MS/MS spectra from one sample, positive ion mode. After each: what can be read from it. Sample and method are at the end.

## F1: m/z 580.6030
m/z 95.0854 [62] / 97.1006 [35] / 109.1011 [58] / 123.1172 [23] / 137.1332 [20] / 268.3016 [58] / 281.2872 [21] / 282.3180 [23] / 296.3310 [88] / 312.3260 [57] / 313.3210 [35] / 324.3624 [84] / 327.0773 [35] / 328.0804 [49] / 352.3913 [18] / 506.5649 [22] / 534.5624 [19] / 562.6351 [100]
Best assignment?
C38H78NO2+; most likely C38H77NO2 as [M+H]+. No structure assigned. RT 3895 s.

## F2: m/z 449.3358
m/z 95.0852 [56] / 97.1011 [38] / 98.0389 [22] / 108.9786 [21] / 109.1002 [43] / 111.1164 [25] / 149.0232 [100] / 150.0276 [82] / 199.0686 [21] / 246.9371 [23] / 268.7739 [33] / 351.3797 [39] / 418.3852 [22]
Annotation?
Small ions: 111.1164 C8H15+, 97.1011 C7H13+, 95.0852 C7H11+. RT 3901 s.

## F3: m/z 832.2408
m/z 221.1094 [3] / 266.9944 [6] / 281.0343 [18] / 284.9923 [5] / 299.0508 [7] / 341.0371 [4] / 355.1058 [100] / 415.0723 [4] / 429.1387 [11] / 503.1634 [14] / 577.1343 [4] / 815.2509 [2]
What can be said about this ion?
Likely siloxane background ion. A better scan would help confirm this. (p = 0.93). RT 3907 s.

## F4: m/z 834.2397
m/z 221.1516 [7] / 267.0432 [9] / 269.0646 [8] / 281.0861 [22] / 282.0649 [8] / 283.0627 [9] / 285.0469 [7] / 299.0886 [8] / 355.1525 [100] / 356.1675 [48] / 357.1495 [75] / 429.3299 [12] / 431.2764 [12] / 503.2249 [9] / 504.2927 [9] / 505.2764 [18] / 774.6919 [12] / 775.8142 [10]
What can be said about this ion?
Likely siloxane background ion. A better scan would help confirm this. (p = 0.93). RT 3907 s.

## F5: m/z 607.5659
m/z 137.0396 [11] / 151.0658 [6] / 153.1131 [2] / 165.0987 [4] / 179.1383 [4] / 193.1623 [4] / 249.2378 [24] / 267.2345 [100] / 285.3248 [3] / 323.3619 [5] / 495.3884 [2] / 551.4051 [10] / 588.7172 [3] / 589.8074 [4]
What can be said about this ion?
The ion is C39H75O4+. A better scan would help confirm this. RT 3911 s.

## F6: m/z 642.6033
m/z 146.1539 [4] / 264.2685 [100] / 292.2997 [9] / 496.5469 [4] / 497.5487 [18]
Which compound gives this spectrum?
Probably Cer 39:0;O4, C39H79NO5, as [M+H]+. (p = 0.84). RT 3912 s.
Peak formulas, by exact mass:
  264.2685 C18H34N+
  292.2997 C20H38N+
  496.5469 C33H70NO+

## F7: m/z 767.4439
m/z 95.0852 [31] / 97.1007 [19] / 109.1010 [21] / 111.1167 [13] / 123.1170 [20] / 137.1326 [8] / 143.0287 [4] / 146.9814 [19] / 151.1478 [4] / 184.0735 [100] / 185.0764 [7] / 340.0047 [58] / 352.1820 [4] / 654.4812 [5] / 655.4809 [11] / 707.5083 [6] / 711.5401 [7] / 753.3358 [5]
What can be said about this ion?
Small ions: 137.1326 C10H17+, 123.1170 C9H15+, 111.1167 C8H15+, 109.1010 C8H13+, 97.1007 C7H13+, 95.0852 C7H11+. RT 3913 s.

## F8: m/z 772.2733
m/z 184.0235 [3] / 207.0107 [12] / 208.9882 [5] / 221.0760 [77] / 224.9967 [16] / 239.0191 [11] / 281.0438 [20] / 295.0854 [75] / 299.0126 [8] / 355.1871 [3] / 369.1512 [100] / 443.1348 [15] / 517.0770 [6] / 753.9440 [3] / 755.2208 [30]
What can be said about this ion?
Likely siloxane background ion. A better scan would help confirm this. (p = 0.93). RT 3918 s.

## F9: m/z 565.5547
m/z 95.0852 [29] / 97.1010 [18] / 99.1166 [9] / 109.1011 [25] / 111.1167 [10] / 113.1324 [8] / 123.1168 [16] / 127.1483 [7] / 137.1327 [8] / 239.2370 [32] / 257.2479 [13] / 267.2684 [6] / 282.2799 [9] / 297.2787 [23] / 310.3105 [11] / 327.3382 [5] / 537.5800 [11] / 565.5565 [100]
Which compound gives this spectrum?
Ranked ion formulas (unconfirmed): C37H73O3+ (79% of fragment height). The first would be C37H72O3 as [M+H]+. Assuming C37H73O3+: fragment formulas: 297.2787 C19H37O2+, 267.2684 C18H35O+, 257.2479 C16H33O2+, 239.2370 C16H31O+, 137.1327 C10H17+, 127.1483 C9H19+, 123.1168 C9H15+, 113.1324 C8H17+, 111.1167 C8H15+, 109.1011 C8H13+, 99.1166 C7H15+, 97.1010 C7H13+, 95.0852 C7H11+. RT 3919 s.

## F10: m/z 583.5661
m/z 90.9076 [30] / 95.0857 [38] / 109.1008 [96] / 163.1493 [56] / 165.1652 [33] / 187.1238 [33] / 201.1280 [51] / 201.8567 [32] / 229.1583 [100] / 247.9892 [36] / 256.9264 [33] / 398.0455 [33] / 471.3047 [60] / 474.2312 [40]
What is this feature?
Best ion formula, uncertain: C37H75O4+. A better scan would help confirm this. RT 3921 s.

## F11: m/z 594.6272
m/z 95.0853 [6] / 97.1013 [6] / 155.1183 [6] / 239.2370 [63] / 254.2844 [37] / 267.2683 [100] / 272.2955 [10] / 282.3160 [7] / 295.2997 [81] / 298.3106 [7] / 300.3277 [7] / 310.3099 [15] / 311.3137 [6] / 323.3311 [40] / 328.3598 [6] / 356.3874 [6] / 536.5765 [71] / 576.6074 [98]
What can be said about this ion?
Small ions: 155.1183 C8H15N2O+, 97.1013 C7H13+, 95.0853 C7H11+. RT 3925 s.

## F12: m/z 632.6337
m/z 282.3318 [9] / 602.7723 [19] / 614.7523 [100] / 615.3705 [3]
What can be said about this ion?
Likely inorganic or metal-containing ion. (p = 0.80). RT 3933 s.

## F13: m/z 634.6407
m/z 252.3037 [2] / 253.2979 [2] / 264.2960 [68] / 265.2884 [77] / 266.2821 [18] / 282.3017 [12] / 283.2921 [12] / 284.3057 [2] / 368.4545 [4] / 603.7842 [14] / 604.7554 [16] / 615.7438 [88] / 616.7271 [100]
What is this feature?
Best ion formula, uncertain: C42H82NO2+. What was isolated is the M+2 isotope of that ion. RT 3937 s.

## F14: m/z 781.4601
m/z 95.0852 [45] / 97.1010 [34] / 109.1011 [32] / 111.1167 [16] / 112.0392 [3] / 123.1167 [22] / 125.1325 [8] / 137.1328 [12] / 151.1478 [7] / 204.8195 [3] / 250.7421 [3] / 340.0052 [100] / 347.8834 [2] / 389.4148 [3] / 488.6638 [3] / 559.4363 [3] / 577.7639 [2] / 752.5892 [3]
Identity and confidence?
Small ions: 151.1478 C11H19+, 137.1328 C10H17+, 125.1325 C9H17+, 123.1167 C9H15+, 111.1167 C8H15+, 109.1011 C8H13+, 97.1010 C7H13+, 95.0852 C7H11+. RT 3953 s.

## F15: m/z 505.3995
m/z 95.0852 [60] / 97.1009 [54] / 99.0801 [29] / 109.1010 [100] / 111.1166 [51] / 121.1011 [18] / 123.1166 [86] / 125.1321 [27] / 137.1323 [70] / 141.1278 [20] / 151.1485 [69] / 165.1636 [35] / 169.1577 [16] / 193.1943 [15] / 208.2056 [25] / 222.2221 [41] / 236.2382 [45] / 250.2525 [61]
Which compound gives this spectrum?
Ranked ion formulas (unconfirmed): C30H53N2O4+ (100% of fragment height). The first would be C30H52N2O4 as [M+H]+. Assuming C30H53N2O4+: fragments: 250.2525 C17H32N+, 236.2382 C16H30N+, 222.2221 C15H28N+, 208.2056 C14H26N+, 193.1943 C14H25+, 169.1577 C11H21O+, 165.1636 C12H21+, 151.1485 C11H19+, 141.1278 C9H17O+, 137.1323 C10H17+, 125.1321 C9H17+, 123.1166 C9H15+, 121.1011 C9H13+, 111.1166 C8H15+, 109.1010 C8H13+, 99.0801 C6H11O+, 97.1009 C7H13+, 95.0852 C7H11+. RT 3965 s.

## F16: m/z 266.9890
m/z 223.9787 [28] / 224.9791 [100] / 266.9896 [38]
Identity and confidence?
Likely inorganic or metal-containing ion. (p = 0.80). RT 3968 s.

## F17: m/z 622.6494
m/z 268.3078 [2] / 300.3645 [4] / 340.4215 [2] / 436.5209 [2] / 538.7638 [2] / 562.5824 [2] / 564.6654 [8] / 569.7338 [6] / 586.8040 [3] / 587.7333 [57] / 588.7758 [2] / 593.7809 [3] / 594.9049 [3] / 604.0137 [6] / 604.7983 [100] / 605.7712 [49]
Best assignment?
The ion is C41H84NO2+. A better scan would help confirm this. RT 3972 s.

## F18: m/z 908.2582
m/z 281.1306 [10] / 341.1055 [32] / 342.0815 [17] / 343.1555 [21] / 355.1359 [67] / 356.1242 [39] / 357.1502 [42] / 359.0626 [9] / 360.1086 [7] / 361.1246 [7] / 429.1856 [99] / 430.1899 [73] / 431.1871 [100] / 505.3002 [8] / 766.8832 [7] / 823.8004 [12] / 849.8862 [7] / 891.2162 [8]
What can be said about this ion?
Likely siloxane background ion. A better scan would help confirm this. (p = 0.93). RT 3985 s.

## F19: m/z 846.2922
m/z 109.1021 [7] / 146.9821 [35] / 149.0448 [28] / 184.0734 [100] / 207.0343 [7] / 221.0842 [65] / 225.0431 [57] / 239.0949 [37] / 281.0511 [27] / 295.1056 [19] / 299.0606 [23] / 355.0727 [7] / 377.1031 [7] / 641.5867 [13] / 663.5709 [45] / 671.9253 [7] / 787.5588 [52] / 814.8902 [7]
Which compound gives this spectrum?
Small ions: 109.1021 C8H13+. RT 3985 s.

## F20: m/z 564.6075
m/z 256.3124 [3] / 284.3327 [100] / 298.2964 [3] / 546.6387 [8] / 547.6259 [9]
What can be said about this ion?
C38H78NO+; most likely C38H77NO as [M+H]+. No structure assigned. Class: Fatty Acyls. A better scan would help confirm this. (p = 0.90). RT 4012 s.
Peak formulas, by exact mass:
  284.3327 C19H42N+
Candidates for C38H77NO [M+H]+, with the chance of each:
  10% CCCCCCCCCCCCCCCCCCCCNC(=O)CCCCCCCCCCCCCCCCC (in silico)
  6% N-octadecylicosanamide, CCCCCCCCCCCCCCCCCCCC(=O)NCCCCCCCCCCCCCCCCCC
  6% CCCCCCCCCCCCCCCCCCCNC(=O)CCCCCCCCCCCCCCCCCC (in silico)
  78% something else

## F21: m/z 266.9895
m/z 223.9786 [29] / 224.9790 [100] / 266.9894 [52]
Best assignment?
Likely inorganic or metal-containing ion. (p = 0.80). RT 4033 s.

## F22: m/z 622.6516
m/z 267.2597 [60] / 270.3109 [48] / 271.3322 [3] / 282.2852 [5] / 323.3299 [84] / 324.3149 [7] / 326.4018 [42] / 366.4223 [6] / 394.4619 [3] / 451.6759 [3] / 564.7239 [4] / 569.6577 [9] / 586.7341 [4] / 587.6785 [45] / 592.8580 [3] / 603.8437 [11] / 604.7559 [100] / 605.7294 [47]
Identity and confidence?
Best ion formula, uncertain: C41H84NO2+. A better scan would help confirm this. RT 4036 s.

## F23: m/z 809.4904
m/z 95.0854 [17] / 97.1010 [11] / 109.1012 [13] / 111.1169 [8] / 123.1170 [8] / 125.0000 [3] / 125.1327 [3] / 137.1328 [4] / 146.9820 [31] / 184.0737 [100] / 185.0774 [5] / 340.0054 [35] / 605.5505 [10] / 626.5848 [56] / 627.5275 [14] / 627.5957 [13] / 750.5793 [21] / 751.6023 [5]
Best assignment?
Small ions: 123.1170 C9H15+, 111.1169 C8H15+, 109.1012 C8H13+, 97.1010 C7H13+, 95.0854 C7H11+. RT 4039 s.

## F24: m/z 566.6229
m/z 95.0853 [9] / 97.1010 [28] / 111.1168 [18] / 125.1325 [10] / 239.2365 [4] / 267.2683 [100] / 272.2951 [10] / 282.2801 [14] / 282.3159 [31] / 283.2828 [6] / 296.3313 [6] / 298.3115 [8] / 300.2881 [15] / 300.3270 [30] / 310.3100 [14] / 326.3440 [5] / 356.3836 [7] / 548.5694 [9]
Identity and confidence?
Ranked ion formulas (unconfirmed): C38H80NO+ (75% of fragment height). The first would be C38H79NO as [M+H]+. Assuming C38H80NO+: fragments: 300.3270 C19H42NO+, 298.3115 C19H40NO+, 296.3313 C20H42N+, 282.3159 C19H40N+, 272.2951 C17H38NO+, 267.2683 C18H35O+, 239.2365 C16H31O+, 125.1325 C9H17+, 111.1168 C8H15+, 97.1010 C7H13+, 95.0853 C7H11+. RT 4040 s.

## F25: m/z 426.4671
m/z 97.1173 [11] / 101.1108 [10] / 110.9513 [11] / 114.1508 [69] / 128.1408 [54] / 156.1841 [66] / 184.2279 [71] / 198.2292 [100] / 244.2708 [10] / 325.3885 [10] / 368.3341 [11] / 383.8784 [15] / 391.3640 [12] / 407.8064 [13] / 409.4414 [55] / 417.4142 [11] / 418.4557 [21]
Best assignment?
The ion is C28H60NO+. A better scan would help confirm this. Much of the strong signal is not assigned to this ion. RT 4094 s.

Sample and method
Organism or sample type: Homo sapiens
Mass spectrometer: LTQ Orbitrap Velos
This injection: treatment: mock infection (no virus); time: 0 h; material: primary lung fibroblasts; method: lipidomics LC-MS/MS, positive mode, HSS T3, LTQ Orbitrap Velos
Data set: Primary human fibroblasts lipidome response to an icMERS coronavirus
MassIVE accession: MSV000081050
